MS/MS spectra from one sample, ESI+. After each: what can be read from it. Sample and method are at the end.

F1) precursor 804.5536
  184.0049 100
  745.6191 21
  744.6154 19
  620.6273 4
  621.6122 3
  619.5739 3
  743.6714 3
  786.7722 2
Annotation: Ion formula probably C46H79NO8P+. This scan alone may not settle the call. Much of the strong signal is not assigned to this ion. Eluted at 50.1 min.

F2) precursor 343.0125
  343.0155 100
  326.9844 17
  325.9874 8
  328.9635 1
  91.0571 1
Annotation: Reads as inorganic or metal-containing ion. Eluted at 50.1 min.

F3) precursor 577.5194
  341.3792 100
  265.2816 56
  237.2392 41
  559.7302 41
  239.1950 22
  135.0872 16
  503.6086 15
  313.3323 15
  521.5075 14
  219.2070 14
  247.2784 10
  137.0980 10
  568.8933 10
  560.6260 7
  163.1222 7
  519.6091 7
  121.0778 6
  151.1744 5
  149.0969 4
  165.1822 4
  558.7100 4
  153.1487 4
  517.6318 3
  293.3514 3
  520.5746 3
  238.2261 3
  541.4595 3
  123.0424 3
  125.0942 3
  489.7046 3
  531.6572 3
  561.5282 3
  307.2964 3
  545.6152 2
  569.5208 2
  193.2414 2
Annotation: Ion formula probably C37H69O4+. Eluted at 50.4 min.

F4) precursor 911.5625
  651.6086 100 [C45H79O2+]
  282.9731 55
  629.6567 28
  669.6523 6
  627.4450 2
Annotation: Likely the lipid PI 38:3 (C47H85O13P, [M+Na]+). This ion alone may not settle the call. Eluted at 50.6 min.

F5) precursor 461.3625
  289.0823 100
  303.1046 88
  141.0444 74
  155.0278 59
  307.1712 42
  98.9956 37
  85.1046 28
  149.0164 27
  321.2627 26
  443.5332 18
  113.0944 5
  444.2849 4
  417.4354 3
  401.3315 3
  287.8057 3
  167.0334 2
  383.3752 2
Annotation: The ion is C29H49O4+. This scan alone may not settle the call. Much of the strong signal is not assigned to this ion. Eluted at 50.9 min.

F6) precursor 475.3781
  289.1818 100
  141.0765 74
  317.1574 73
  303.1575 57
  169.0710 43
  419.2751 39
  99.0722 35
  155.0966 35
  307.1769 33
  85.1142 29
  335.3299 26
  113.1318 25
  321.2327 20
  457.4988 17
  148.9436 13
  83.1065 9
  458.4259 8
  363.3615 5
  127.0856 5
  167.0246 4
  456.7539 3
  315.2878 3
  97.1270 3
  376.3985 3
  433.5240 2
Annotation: The ion is C30H51O4+. This scan alone may not settle the call. Much of the strong signal is not assigned to this ion. Eluted at 50.9 min.

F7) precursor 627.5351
  341.3051 100 [C21H41O3+]
  627.5339 86 [C41H71O4+ precursor]
  203.1798 17 [C15H23+]
  95.0852 17 [C7H11+]
  119.0856 10 [C9H11+]
  314.3423 10
  133.1013 10 [C10H13+]
  91.0540 9 [C7H7+]
  109.1012 9 [C8H13+]
  105.0697 8 [C8H9+]
  395.3151 8 [C24H43O4+]
  123.1168 7 [C9H15+]
  93.0698 6 [C7H9+]
  267.2682 6 [C18H35O+]
  97.1010 6 [C7H13+]
  121.1012 5 [C9H13+]
  269.2267 5 [C20H29+]
  107.0856 4 [C8H11+]
  137.1329 4
  111.1170 4
  117.0700 4
  147.1169 4
  145.1014 4
  171.1166 4
  131.0858 3
  175.1486 3
  157.1011 3
  161.1322 3
  135.1166 2
  159.1165 2
  339.2908 2
  123.0805 2
  163.1498 2
  201.1647 2
Annotation: Ion formula probably C41H71O4+. Eluted at 51.0 min.

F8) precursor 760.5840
  184.0385 100 [C11H6NO2+]
  575.6909 21
  619.6310 15
  717.5663 12
  184.9442 3
  743.7360 3
  742.8771 2
Annotation: Ion formula probably C42H83NO8P+. Eluted at 51.1 min.

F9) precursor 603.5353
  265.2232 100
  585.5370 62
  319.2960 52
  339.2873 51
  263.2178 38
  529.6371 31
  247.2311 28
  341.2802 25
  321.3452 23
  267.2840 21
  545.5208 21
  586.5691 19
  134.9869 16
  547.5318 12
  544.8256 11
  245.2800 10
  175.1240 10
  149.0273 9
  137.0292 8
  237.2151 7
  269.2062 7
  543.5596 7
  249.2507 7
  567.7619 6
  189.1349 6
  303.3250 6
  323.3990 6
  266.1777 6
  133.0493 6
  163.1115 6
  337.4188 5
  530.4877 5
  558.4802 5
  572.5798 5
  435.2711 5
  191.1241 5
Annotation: Ion formula probably C39H71O4+. Much of the strong signal is not assigned to this ion. Eluted at 51.2 min.

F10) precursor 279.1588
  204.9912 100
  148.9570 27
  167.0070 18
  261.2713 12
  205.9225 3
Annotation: The ion is C16H23O4+. This scan alone may not settle the call. Much of the strong signal is not assigned to this ion. Eluted at 51.3 min.

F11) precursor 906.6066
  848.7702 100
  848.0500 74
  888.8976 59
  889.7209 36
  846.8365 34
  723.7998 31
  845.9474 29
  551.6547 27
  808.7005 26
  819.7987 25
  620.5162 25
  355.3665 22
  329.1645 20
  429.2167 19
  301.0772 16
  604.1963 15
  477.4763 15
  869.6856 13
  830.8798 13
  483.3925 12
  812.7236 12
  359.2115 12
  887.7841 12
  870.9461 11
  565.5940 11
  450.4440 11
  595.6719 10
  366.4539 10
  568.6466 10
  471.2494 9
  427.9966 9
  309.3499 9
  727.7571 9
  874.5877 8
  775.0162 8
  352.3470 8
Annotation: Ion formula probably C47H89NO13P+. This ion alone may not settle the call. Much of the strong signal is not assigned to this ion. Eluted at 51.8 min.

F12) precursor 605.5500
  265.1941 100 [C20H25+]
  267.1730 29
  247.1856 20
  321.2646 17
  531.5662 16
  134.9777 8
  549.5258 7 [C36H69O3+]
  249.2844 6
  151.0465 6
  587.5537 5
  165.0792 5
  148.9535 5
  136.9678 4
  163.0809 4
  323.2988 3
  325.2931 3
  193.1296 3
  153.0628 3
  341.2314 3
  266.1817 2
  586.4960 2
Annotation: Ion formula probably C39H73O4+. Eluted at 51.9 min.

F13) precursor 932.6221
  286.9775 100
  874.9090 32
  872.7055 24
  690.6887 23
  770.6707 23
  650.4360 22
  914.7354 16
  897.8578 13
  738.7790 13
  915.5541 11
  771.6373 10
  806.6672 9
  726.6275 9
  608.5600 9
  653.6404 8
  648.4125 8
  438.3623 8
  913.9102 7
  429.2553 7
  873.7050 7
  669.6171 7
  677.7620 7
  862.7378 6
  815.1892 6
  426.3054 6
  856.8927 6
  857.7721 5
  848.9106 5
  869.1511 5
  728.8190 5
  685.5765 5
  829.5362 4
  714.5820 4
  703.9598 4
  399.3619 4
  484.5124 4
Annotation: Ion formula probably C49H91NO13P+. Eluted at 52.0 min.

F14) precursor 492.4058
  264.2689 100 [C18H34N+]
  236.2377 51 [C16H30N+]
  282.2796 19 [C18H36NO+]
  252.2691 12 [C17H34N+]
  254.2484 9 [C16H32NO+]
  224.2377 6 [C15H30N+]
  228.2323 2
Annotation: Ion formula probably C30H54NO4+. Eluted at 52.0 min.

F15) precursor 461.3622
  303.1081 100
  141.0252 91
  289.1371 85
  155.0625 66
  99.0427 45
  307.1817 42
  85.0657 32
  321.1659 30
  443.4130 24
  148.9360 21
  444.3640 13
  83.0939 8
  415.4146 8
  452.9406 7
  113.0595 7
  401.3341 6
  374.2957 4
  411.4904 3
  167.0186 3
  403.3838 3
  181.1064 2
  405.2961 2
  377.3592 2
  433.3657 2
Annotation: Ion formula probably C29H49O4+. This scan alone may not settle the call. Much of the strong signal is not assigned to this ion. Eluted at 52.1 min.

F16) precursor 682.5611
  264.2687 100 [C18H34N+]
  252.2691 12 [C17H34N+]
  282.2795 11 [C18H36NO+]
  504.5149 5 [C34H66NO+]
  520.5093 4
  502.4989 3
  256.2640 3
  490.4990 2
Annotation: Tentatively the lipid HexCer 34:1;O2 (C40H77NO8, [M+H-H2O]+). Eluted at 52.2 min.

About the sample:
Organism: Homo sapiens
MS platform: LTQ Orbitrap Velos
Method: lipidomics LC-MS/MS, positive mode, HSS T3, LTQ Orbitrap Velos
Treatment: icMERS-CoV infection
Material: primary lung fibroblasts
Time: 12 h
Title: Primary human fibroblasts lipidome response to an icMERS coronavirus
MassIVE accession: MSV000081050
